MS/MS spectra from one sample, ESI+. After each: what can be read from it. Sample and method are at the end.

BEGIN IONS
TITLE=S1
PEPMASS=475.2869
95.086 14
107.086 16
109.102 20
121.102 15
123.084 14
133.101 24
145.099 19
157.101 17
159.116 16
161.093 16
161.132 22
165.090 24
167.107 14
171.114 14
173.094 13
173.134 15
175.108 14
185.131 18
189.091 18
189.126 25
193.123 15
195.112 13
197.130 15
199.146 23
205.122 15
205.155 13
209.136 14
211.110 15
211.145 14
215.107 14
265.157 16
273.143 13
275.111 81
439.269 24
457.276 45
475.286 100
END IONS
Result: Best ion formula, uncertain: C28H43O4S+. Class: Steroids and steroid derivatives. Eluted at 3.9 min.
Annotated peaks: 475.286 = C28H43O4S+ precursor | 457.276 = C28H41O3S+ (loss of H2O) | 275.111 = C16H19O2S+ | 265.157 = C19H21O+ | 215.107 = C14H15O2+ | 209.136 = C13H21S+ | 205.122 = C13H17O2+ | 193.123 = C12H17O2+ | 189.091 = C12H13O2+ | 185.131 = C14H17+ | 167.107 = C10H15O2+ | 165.090 = C10H13O2+ | 161.132 = C12H17+ | 159.116 = C12H15+ | 157.101 = C12H13+ | 133.101 = C10H13+ | 109.102 = C8H13+ | 107.086 = C8H11+ | 95.086 = C7H11+
Chance of each structure for C28H42O4S [M+H]+: Lunacalcipol, C=C1C(=CC=C2CCCC3(C)C(C(C)CC=CS(=O)(=O)C(C)(C)C)=CCC23)CC(O)CC1O (46%) | not listed (54%)

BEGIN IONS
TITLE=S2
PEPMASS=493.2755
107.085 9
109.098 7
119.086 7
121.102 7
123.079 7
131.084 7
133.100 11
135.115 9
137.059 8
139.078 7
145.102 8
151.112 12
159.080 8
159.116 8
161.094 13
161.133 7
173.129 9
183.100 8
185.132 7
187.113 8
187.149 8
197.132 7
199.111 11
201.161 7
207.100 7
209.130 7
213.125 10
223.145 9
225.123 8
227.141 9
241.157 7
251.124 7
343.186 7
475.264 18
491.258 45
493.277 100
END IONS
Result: Best ion formula, uncertain: C25H42NaO8+. A better scan would help confirm this. Eluted at 4.0 min.
Annotated peaks: 493.277 = C25H42NaO8+ precursor | 343.186 = C19H28NaO4+ | 251.124 = C12H20NaO4+ | 227.141 = C14H20NaO+ | 213.125 = C13H18NaO+ | 207.100 = C10H16NaO3+ | 199.111 = C14H15O+ | 197.132 = C15H17+ | 185.132 = C14H17+ | 161.133 = C12H17+ | 161.094 = C9H14NaO+ | 159.116 = C12H15+ | 159.080 = C11H11O+ | 151.112 = C10H15O+ | 145.102 = C11H13+ | 137.059 = C8H9O2+ | 133.100 = C10H13+ | 119.086 = C9H11+ | 107.085 = C8H11+

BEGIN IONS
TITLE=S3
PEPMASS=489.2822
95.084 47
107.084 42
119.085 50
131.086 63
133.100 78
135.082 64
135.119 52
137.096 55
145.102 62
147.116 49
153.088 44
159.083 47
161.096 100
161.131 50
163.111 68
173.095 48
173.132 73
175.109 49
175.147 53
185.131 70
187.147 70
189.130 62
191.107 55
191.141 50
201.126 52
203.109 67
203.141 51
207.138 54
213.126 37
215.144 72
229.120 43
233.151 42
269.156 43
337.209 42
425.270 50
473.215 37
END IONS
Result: Best ion formula, uncertain: C26H42NaO7+. A better scan would help confirm this. Eluted at 4.0 min.
Annotated peaks: 233.151 = C13H22NaO2+ | 229.120 = C13H18NaO2+ | 207.138 = C13H19O2+ | 203.141 = C12H20NaO+ | 191.141 = C11H20NaO+ | 191.107 = C12H15O2+ | 187.147 = C14H19+ | 175.147 = C13H19+ | 175.109 = C10H16NaO+ | 173.132 = C13H17+ | 173.095 = C12H13O+ | 163.111 = C11H15O+ | 161.096 = C11H13O+ | 153.088 = C7H14NaO2+ | 147.116 = C11H15+ | 137.096 = C9H13O+ | 133.100 = C10H13+ | 131.086 = C10H11+ | 119.085 = C9H11+ | 107.084 = C8H11+ | 95.084 = C7H11+
Chance of each structure for C26H42O7 [M+Na]+: Virescenoside Q, C=CC1(C)CCC2C(=CCC3C(C)(COC4OC(CO)C(O)C(O)C4O)C(O)CCC23C)C1 (16%) | not listed (84%)

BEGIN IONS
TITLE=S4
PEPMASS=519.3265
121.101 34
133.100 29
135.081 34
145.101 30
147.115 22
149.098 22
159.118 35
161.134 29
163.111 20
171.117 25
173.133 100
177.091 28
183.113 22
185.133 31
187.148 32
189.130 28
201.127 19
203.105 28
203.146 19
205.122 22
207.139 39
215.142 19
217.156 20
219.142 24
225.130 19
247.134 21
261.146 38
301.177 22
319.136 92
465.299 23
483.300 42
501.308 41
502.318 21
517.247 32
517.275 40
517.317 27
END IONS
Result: Best ion formula, uncertain: C28H48NaO7+. A better scan would help confirm this. Eluted at 4.0 min.

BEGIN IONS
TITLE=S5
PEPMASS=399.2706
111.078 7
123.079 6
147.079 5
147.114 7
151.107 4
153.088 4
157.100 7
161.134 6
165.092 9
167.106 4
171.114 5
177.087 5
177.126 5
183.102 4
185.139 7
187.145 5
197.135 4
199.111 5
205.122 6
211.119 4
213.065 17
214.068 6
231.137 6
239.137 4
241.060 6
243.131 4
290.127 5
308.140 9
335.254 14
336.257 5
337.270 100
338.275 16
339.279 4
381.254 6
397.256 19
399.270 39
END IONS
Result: Best ion formula, uncertain: C20H40NaO6+. A better scan would help confirm this. Eluted at 4.0 min.
Annotated peaks: 399.270 = C20H40NaO6+ precursor | 337.270 = C19H38NaO3+ (loss of CH2O3) | 335.254 = C19H36NaO3+ (loss of CH2O2 + H2O) | 205.122 = C13H17O2+ | 183.102 = C10H15O3+ | 177.126 = C12H17O+ | 167.106 = C10H15O2+ | 153.088 = C7H14NaO2+ | 147.079 = C10H11O+ | 123.079 = C6H12NaO+ | 111.078 = C5H12NaO+

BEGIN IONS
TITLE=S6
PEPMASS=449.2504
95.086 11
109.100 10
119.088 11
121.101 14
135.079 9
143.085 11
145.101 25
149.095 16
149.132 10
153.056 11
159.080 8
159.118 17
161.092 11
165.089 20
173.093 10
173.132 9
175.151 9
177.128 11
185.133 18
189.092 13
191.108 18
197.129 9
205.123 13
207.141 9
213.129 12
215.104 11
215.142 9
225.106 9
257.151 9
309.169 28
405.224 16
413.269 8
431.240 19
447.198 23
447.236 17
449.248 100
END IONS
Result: Best ion formula, uncertain: C23H38NaO7+. Eluted at 4.1 min.
Annotated peaks: 449.248 = C23H38NaO7+ precursor | 431.240 = C23H36NaO6+ (loss of H2O) | 405.224 = C21H34NaO6+ (loss of C2H4O) | 309.169 = C17H25O5+ | 257.151 = C15H22NaO2+ | 215.142 = C15H19O+ | 215.104 = C12H16NaO2+ | 205.123 = C13H17O2+ | 189.092 = C12H13O2+ | 185.133 = C14H17+ | 177.128 = C12H17O+ | 173.132 = C13H17+ | 173.093 = C10H14NaO+ | 165.089 = C8H14NaO2+ | 159.080 = C11H11O+ | 149.132 = C11H17+ | 145.101 = C11H13+ | 143.085 = C11H11+ | 135.079 = C9H11O+ | 109.100 = C8H13+ | 95.086 = C7H11+

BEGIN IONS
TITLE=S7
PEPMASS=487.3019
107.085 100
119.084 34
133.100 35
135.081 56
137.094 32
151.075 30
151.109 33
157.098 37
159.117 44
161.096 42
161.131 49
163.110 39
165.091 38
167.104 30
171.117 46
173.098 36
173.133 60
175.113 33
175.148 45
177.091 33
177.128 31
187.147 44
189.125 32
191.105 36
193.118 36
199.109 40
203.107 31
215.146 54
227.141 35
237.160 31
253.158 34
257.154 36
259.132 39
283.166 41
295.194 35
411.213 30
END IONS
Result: Best ion formula, uncertain: C27H44NaO6+. Eluted at 4.1 min.
Annotated peaks: 283.166 = C17H24NaO2+ | 259.132 = C16H19O3+ | 257.154 = C17H21O2+ | 253.158 = C18H21O+ | 227.141 = C14H20NaO+ | 203.107 = C13H15O2+ | 199.109 = C12H16NaO+ | 189.125 = C11H18NaO+ | 187.147 = C14H19+ | 177.128 = C12H17O+ | 177.091 = C11H13O2+ | 175.148 = C13H19+ | 173.133 = C13H17+ | 171.117 = C13H15+ | 167.104 = C8H16NaO2+ | 165.091 = C10H13O2+ | 161.096 = C11H13O+ | 159.117 = C12H15+ | 151.109 = C8H16NaO+ | 151.075 = C9H11O2+ | 137.094 = C7H14NaO+ | 135.081 = C9H11O+ | 133.100 = C10H13+ | 107.085 = C8H11+

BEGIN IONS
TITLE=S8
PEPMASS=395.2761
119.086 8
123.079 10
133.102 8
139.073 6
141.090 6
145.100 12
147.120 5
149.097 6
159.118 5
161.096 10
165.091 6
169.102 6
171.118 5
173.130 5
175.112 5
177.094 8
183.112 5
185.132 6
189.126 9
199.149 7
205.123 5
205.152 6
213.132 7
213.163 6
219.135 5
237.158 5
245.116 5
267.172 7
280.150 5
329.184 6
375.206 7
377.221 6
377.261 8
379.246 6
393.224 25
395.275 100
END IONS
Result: Best ion formula, uncertain: C21H40NaO5+. Another ion of the same compound would help confirm this. Eluted at 4.1 min.

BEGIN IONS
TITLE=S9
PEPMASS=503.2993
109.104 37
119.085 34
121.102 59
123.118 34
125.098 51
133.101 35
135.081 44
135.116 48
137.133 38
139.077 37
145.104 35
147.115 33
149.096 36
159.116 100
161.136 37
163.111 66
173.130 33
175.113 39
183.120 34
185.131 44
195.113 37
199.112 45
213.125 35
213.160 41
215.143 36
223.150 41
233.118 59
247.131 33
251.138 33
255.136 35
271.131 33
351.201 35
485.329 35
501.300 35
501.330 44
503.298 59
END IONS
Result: Best ion formula, uncertain: C29H43O7+. Eluted at 4.1 min.

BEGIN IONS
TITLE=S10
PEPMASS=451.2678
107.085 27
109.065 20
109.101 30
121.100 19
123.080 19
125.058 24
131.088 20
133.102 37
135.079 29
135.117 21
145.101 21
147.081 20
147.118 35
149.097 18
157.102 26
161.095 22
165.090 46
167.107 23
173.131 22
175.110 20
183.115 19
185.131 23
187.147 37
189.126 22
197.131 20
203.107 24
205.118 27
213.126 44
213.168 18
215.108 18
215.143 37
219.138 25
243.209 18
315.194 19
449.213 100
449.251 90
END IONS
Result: Best ion formula, uncertain: C25H39O7+. Eluted at 4.1 min.

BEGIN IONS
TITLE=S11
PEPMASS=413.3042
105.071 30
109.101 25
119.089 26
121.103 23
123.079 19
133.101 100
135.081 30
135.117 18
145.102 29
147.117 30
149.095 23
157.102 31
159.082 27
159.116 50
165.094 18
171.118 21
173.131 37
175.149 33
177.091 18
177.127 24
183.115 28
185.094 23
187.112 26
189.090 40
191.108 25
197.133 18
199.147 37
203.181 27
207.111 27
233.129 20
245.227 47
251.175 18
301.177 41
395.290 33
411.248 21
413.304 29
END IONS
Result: The ion is C27H41O3+. Eluted at 4.2 min.

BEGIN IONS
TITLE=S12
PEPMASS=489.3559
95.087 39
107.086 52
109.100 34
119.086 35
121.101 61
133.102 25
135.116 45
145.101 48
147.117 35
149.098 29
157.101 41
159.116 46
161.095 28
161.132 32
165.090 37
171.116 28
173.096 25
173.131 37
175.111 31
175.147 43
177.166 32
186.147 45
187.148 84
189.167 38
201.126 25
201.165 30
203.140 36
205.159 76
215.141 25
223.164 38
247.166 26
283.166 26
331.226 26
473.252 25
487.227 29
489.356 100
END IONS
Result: Ion C30H49O5+, likely [M+H]+ of C30H48O5; structure open. Eluted at 4.2 min.
Annotated peaks: 489.356 = C30H49O5+ precursor | 331.226 = C21H31O3+ | 205.159 = C14H21O+ | 201.165 = C15H21+ | 187.148 = C14H19+ | 175.147 = C13H19+ | 175.111 = C12H15O+ | 173.096 = C12H13O+ | 171.116 = C13H15+ | 165.090 = C10H13O2+ | 161.132 = C12H17+ | 161.095 = C11H13O+ | 159.116 = C12H15+ | 157.101 = C12H13+ | 147.117 = C11H15+ | 145.101 = C11H13+ | 135.116 = C10H15+ | 133.102 = C10H13+ | 119.086 = C9H11+ | 107.086 = C8H11+
Chance of each structure for C30H48O5 [M+H]+: euscaphic acid, CC1CCC2(C(=O)O)CCC3(C)C(=CCC4C5(C)CC(O)C(O)C(C)(C)C5CCC43C)C2C1(C)O (35%) | not listed (65%)

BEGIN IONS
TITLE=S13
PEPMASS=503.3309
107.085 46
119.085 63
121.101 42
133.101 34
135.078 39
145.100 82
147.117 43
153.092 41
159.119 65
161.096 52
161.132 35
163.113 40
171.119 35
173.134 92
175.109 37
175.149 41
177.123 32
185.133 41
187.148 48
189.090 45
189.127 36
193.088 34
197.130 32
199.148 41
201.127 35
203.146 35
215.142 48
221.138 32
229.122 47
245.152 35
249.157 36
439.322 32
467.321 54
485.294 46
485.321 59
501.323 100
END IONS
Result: Best ion formula, uncertain: C28H48NaO6+. A better scan would help confirm this. Eluted at 4.2 min.
Annotated peaks: 485.321 = C28H46NaO5+ (loss of H2O) | 229.122 = C15H17O2+ | 215.142 = C15H19O+ | 201.127 = C14H17O+ | 199.148 = C15H19+ | 189.127 = C13H17O+ | 189.090 = C12H13O2+ | 187.148 = C14H19+ | 185.133 = C14H17+ | 175.149 = C13H19+ | 175.109 = C10H16NaO+ | 161.132 = C12H17+ | 161.096 = C11H13O+ | 147.117 = C11H15+ | 145.100 = C11H13+ | 135.078 = C7H12NaO+ | 133.101 = C10H13+ | 119.085 = C9H11+ | 107.085 = C8H11+

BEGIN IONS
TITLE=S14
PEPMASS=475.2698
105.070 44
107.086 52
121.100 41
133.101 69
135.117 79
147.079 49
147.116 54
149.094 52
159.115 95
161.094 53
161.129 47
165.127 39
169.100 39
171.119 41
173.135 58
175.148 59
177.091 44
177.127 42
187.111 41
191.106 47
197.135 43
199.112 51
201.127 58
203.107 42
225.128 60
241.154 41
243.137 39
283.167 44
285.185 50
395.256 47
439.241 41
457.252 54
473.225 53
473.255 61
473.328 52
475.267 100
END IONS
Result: Best ion formula, uncertain: C27H39O7+. A better scan would help confirm this. Eluted at 4.2 min.
Annotated peaks: 475.267 = C27H39O7+ precursor | 395.256 = C26H35O3+ (loss of CH4O4) | 285.185 = C19H25O2+ | 243.137 = C16H19O2+ | 225.128 = C16H17O+ | 203.107 = C13H15O2+ | 201.127 = C14H17O+ | 199.112 = C14H15O+ | 191.106 = C12H15O2+ | 187.111 = C13H15O+ | 177.127 = C12H17O+ | 177.091 = C11H13O2+ | 175.148 = C13H19+ | 169.100 = C13H13+ | 165.127 = C11H17O+ | 147.116 = C11H15+ | 135.117 = C10H15+ | 133.101 = C10H13+ | 107.086 = C8H11+ | 105.070 = C8H9+

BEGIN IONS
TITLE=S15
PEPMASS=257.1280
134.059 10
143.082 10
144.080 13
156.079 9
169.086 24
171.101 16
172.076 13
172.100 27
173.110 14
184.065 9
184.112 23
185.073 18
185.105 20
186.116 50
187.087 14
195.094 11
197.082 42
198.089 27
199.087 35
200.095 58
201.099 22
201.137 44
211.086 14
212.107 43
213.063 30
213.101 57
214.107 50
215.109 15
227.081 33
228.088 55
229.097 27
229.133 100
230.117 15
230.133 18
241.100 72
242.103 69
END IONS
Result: The ion is C15H17N2O2+. A better scan would help confirm this. Eluted at 4.3 min.

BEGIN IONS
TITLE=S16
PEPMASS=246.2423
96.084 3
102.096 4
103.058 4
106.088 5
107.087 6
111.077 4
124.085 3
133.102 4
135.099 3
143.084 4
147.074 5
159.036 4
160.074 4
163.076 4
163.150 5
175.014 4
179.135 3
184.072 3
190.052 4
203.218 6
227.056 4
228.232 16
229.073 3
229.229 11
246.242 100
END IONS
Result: The ion is C14H32NO2+. Eluted at 4.3 min.

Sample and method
Source: Atta texana
Acquired on: maXis
Study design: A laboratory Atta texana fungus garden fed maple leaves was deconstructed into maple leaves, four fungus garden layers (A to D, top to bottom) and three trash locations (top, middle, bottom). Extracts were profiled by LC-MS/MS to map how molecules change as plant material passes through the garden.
Setting: fungus garden layer D
Method: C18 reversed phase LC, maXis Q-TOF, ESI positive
Material: fungus garden
Extract: dichloromethane-methanol (2:1)
Study: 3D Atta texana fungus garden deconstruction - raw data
